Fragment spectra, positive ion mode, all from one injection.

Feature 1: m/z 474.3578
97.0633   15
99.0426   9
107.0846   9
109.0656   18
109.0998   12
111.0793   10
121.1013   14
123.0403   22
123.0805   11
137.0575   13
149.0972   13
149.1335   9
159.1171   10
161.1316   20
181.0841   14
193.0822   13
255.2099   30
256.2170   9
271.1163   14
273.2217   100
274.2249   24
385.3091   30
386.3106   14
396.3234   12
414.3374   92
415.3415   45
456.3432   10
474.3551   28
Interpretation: Composition C29H48NO4+; not identified further. It comes off at 335 s.

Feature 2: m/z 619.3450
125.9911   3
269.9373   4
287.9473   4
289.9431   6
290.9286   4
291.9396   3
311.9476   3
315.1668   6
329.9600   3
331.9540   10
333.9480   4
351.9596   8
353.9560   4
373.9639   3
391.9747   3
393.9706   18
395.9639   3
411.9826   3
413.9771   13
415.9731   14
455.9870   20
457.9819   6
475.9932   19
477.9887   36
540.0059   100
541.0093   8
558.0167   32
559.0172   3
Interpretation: Tentative composition C33H48N4NaO6+. This scan alone may not settle the call. Some main peaks are unassigned, so the spectrum may be mixed. It comes off at 353 s.

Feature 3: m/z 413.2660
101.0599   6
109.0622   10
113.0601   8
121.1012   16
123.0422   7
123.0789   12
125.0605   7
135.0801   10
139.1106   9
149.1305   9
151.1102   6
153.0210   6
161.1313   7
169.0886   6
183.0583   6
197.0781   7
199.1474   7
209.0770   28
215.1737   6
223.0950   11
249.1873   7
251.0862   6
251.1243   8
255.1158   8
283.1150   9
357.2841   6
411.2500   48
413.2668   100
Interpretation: Tentative composition C24H38NaO4+. It comes off at 371 s.

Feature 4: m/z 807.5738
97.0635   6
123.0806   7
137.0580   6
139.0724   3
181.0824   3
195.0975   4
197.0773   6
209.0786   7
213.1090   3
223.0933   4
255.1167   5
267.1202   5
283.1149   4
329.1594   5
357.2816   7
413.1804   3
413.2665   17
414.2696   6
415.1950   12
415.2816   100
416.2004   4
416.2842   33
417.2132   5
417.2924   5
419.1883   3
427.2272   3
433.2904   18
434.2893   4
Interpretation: Tentative composition C48H80NaO8+. It comes off at 391 s.
Assigned peaks: 223.0933 = C10H16NaO4+; 267.1202 = C12H20NaO5+; 329.1594 = C16H25O7+; 413.2665 = C24H38NaO4+; 415.2816 = C24H40NaO4+; 433.2904 = C24H42NaO5+

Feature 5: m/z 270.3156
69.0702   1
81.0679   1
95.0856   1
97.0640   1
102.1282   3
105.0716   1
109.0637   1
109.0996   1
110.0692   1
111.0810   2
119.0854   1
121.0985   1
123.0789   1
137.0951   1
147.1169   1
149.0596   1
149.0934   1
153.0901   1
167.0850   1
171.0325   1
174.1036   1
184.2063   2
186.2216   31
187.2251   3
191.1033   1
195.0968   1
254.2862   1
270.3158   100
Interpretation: Composition C18H40N+; not identified further. Class: Organonitrogen compounds. This scan alone may not settle the call. It comes off at 404 s.
Assigned peaks: 102.1282 = C6H16N+; 184.2063 = C12H26N+ (C6H14 lost); 186.2216 = C12H28N+ (C6H12 lost); 270.3158 = precursor

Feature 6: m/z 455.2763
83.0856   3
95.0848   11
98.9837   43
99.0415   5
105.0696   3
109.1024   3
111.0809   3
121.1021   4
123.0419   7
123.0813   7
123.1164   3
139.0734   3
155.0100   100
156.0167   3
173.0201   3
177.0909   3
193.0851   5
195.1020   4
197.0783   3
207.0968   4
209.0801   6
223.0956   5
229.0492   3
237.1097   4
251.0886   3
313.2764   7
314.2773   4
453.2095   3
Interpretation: Likely formula C21H43O8P ([M+H]+, ion C21H44O8P+). This scan alone may not settle the call. It comes off at 413 s.
Structure candidates for C21H43O8P [M+H]+, most likely first: CCCCCCCCCCCCCCCC(=O)OCC(O)COP(=O)(O)OCCO (in silico): 0.14; CCCCCCCCCCCCCC(=O)OCC(O)COP(=O)(O)OCC(O)CC: 0.06; CCCCCCCCCCCCCCCC(=O)OCC(COP(=O)(O)O)OCCO: 0.04; not listed: 0.76
Assigned peaks: 95.0848 = C7H11+; 98.9837 = H4O4P+; 155.0100 = C3H8O5P+; 193.0851 = C11H13O3+; 223.0956 = C12H15O4+

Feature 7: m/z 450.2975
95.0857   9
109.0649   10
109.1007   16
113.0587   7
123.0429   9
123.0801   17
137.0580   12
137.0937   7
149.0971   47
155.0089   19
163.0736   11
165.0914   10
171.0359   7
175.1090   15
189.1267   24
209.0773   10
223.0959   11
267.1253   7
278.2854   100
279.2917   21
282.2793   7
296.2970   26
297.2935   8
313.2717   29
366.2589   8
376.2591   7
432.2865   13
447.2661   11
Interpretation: Tentative composition C22H45NO6P+. It comes off at 418 s.

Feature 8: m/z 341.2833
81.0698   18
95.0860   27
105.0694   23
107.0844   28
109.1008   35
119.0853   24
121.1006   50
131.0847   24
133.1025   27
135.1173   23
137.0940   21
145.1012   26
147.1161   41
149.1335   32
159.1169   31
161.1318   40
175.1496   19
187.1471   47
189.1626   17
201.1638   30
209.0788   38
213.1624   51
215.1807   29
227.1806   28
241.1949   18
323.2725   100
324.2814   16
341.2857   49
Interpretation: Likely formula C24H40O3 ([M+H-2H2O]+, ion C24H37O+). It comes off at 443 s.
Structure candidates for C24H40O3 [M+H-2H2O]+, most likely first: CC(CCC=O)C1CCC2C3C(O)CC4CCCCC4(C)C3CC(O)C12C: 0.05; CC(CCC=O)C1CCC2C3CCC4CC(O)CCC4(C)C3CC(O)C12C: 0.04; C=CCC(C)C1CCC2C3C(O)CC4CC(O)CCC4(C)C3CC(O)C12C (in silico): 0.04; CC(CCC=O)C1CCC2C3CC(O)C4CC(O)CCC4(C)C3CCC12C: 0.03; not listed: 0.84
Assigned peaks: 81.0698 = C6H9+; 95.0860 = C7H11+; 105.0694 = C8H9+; 107.0844 = C8H11+; 109.1008 = C8H13+; 119.0853 = C9H11+; 131.0847 = C10H11+; 135.1173 = C10H15+; 145.1012 = C11H13+; 147.1161 = C11H15+; 159.1169 = C12H15+; 161.1318 = C12H17+; 187.1471 = C14H19+; 189.1626 = C14H21+; 201.1638 = C15H21+; 241.1949 = C18H25+; 323.2725 = C24H35+ (H2O lost); 324.2814 = C24H36+•; 341.2857 = precursor

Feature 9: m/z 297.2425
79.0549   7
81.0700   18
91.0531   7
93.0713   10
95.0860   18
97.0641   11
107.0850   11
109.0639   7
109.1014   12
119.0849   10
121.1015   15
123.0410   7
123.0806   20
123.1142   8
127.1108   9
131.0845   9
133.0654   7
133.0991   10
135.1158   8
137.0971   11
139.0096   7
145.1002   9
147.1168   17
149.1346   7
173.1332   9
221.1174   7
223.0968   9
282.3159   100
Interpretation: Composition C18H33O3+; not identified further. It comes off at 449 s.
Assigned peaks: 79.0549 = C6H7+; 81.0700 = C6H9+; 95.0860 = C7H11+; 97.0641 = C6H9O+; 107.0850 = C8H11+; 109.0639 = C7H9O+; 109.1014 = C8H13+; 119.0849 = C9H11+; 127.1108 = C8H15O+; 131.0845 = C10H11+; 133.0654 = C9H9O+; 135.1158 = C10H15+; 145.1002 = C11H13+; 147.1168 = C11H15+

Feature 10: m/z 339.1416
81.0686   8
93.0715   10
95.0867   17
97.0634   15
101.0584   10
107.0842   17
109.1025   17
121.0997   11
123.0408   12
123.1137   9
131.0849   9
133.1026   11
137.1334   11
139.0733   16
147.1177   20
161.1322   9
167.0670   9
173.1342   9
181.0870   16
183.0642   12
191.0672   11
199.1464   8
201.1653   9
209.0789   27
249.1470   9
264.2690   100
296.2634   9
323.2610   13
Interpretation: Tentative composition C15H24NaO7+. It comes off at 450 s.

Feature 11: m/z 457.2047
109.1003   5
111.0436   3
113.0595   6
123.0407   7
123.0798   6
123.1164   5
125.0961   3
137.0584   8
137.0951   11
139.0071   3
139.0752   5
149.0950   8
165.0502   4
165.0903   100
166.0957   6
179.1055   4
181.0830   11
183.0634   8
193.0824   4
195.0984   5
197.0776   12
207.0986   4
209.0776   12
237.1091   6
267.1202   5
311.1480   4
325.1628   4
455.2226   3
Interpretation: Tentative composition C20H34NaO10+. The call may need more than this one scan. It comes off at 454 s.
Assigned peaks: 109.1003 = C8H13+; 113.0595 = C6H9O2+; 123.1164 = C9H15+; 137.0951 = C9H13O+; 139.0752 = C8H11O2+; 149.0950 = C10H13O+; 165.0903 = C10H13O2+; 179.1055 = C11H15O2+; 183.0634 = C7H12NaO4+; 267.1202 = C12H20NaO5+

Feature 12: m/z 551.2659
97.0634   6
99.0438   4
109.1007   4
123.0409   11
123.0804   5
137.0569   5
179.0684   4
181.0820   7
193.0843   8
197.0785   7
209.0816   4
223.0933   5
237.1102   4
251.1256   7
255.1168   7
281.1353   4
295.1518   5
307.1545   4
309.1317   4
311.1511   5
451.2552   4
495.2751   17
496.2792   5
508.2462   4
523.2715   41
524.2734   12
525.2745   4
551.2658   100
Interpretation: Low-mass fragments fit 109.1007 C8H13+, 99.0438 C5H7O2+. Formula: undetermined. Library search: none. It comes off at 474 s.

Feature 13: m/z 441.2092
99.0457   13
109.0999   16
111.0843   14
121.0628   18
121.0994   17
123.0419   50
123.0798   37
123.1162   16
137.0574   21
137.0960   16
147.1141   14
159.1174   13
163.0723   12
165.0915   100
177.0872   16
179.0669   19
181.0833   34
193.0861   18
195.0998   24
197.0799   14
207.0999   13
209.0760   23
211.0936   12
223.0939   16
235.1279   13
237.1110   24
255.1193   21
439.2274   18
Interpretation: Low-mass fragments fit 137.0960 C9H13O+, 123.1162 C9H15+. Formula: undetermined. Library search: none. It comes off at 474 s.

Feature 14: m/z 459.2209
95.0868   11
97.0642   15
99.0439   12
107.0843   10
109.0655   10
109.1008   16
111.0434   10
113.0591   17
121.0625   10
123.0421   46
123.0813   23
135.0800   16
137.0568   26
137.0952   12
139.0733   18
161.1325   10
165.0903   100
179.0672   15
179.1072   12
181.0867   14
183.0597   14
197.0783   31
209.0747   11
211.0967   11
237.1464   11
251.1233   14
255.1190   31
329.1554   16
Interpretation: Low-mass fragments fit 161.1325 C12H17+, 135.0800 C9H11O+, 113.0591 C6H9O2+, 111.0434 C6H7O2+, 109.1008 C8H13+, 99.0439 C5H7O2+, 97.0642 C6H9O+. Formula: undetermined. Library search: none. It comes off at 476 s.

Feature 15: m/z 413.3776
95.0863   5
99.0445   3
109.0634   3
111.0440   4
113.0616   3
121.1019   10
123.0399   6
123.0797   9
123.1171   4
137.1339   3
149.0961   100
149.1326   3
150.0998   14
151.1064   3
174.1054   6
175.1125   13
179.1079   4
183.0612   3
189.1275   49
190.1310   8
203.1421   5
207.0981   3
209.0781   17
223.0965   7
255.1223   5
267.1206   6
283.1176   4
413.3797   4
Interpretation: Tentatively alpha-Tocopherol, Cc1c(C)c2c(c(C)c1O)CCC(C)(CCCC(C)CCCC(C)CCCC(C)C)O2 or a related isomer (C29H50O2, [M+H-H2O]+). The call may need more than this one scan. It comes off at 505 s.
Structure candidates for C29H50O2 [M+H-H2O]+, most likely first: alpha-Tocopherol, Cc1c(C)c2c(c(C)c1O)CCC(C)(CCCC(C)CCCC(C)CCCC(C)C)O2: 0.57; not listed: 0.43
Assigned peaks: 95.0863 = C7H11+; 123.1171 = C9H15+; 149.0961 = C10H13O+; 189.1275 = C13H17O+; 203.1421 = C14H19O+; 413.3797 = precursor

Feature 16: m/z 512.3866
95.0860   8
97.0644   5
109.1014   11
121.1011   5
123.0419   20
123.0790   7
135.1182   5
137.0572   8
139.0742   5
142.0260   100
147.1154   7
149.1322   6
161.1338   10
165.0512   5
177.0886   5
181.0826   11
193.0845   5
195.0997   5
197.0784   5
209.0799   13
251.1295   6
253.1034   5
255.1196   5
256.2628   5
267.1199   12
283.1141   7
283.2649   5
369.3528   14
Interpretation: Tentative composition C29H55NO4P+. It comes off at 506 s.
Structure candidates for C29H54NO4P [M+H]+, most likely first: CC(C)CCCC(C)C1CCC2C3CCC4CC(OP(=O)(O)OCCN)CCC4(C)C3CCC12C (in silico): 0.13; CC(C)CCCC(C)C1CCC2C3CCC4CC(NCCOP(=O)(O)O)CCC4(C)C3CCC12C (in silico): 0.03; not listed: 0.84
Assigned peaks: 95.0860 = C7H11+; 97.0644 = C6H9O+; 109.1014 = C8H13+; 142.0260 = C2H9NO4P+; 149.1322 = C11H17+; 256.2628 = C16H34NO+

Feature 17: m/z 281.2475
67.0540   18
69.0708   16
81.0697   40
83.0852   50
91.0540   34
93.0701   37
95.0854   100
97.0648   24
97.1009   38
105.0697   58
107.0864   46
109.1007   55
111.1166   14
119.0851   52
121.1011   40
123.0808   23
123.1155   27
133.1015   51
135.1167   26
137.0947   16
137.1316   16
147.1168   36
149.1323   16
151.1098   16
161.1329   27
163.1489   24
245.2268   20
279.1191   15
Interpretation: Tentatively the lipid FA 18:2 (C18H32O2, [M+H]+). It comes off at 509 s.
Assigned peaks: 67.0540 = C5H7+; 81.0697 = C6H9+; 83.0852 = C6H11+; 91.0540 = C7H7+; 93.0701 = C7H9+; 95.0854 = C7H11+; 97.0648 = C6H9O+; 97.1009 = C7H13+; 105.0697 = C8H9+; 109.1007 = C8H13+; 111.1166 = C8H15+; 119.0851 = C9H11+; 133.1015 = C10H13+; 135.1167 = C10H15+; 137.1316 = C10H17+; 147.1168 = C11H15+; 149.1323 = C11H17+; 245.2268 = C18H29+ (2 H2O lost)

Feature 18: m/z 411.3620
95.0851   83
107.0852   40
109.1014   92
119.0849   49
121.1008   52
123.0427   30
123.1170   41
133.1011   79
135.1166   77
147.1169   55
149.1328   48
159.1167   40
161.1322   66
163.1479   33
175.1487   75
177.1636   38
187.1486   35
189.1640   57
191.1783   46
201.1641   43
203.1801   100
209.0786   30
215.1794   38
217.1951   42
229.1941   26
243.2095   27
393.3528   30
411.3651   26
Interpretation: Composition C29H47O+; not identified further. It comes off at 513 s.
Assigned peaks: 95.0851 = C7H11+; 107.0852 = C8H11+; 109.1014 = C8H13+; 119.0849 = C9H11+; 123.1170 = C9H15+; 133.1011 = C10H13+; 135.1166 = C10H15+; 147.1169 = C11H15+; 149.1328 = C11H17+; 159.1167 = C12H15+; 161.1322 = C12H17+; 163.1479 = C12H19+; 175.1487 = C13H19+; 177.1636 = C13H21+; 187.1486 = C14H19+; 189.1640 = C14H21+; 191.1783 = C14H23+; 201.1641 = C15H21+; 215.1794 = C16H23+; 217.1951 = C16H25+; 229.1941 = C17H25+; 243.2095 = C18H27+; 411.3651 = precursor

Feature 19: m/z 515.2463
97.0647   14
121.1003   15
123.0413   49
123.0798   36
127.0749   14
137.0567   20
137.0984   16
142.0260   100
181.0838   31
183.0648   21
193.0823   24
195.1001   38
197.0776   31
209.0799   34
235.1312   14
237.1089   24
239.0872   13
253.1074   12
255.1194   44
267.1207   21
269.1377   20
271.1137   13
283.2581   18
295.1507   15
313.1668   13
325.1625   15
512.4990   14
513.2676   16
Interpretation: Tentative composition C21H35N6O9+. The call may need more than this one scan. It comes off at 513 s.
Assigned peaks: 97.0647 = C6H9O+; 127.0749 = C7H11O2+; 142.0260 = C6H6O4+•; 183.0648 = C9H11O4+; 235.1312 = C12H17N3O2+•; 239.0872 = C7H15N2O7+; 267.1207 = C12H17N3O4+•; 269.1377 = C14H21O5+; 295.1507 = C12H19N6O3+; 325.1625 = C15H23N3O5+•

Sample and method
Species named by the depositors: Homo sapiens
MS platform: maXis
Run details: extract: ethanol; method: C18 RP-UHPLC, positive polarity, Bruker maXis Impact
Dataset: CIAO C18-LC-MS/MS Positive Polarity
Keywords: fecal, plasma, food
